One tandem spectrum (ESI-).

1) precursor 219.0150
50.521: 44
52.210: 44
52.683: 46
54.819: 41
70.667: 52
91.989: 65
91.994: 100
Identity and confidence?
Ion formula probably C7H7O8-. This scan alone may not settle the call. Much of the strong signal is not assigned to this ion. Retention time: 7.5 min. Collision energy 53.

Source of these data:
Species: Mus musculus
Instrument: Thermo Q Exactive Orbitrap
Preparation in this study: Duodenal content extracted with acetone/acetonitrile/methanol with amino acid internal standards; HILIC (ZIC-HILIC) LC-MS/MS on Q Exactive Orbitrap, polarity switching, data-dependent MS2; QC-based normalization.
Time: 4 h after injection
Treatment: intracerebroventricular leptin
Dose: 3 µg per mouse
Material: duodenum intestinal content
This injection: sample source: Intestinal content
Project: Rapid modulation of gut microbiota composition by hypothalamic circuits in mice
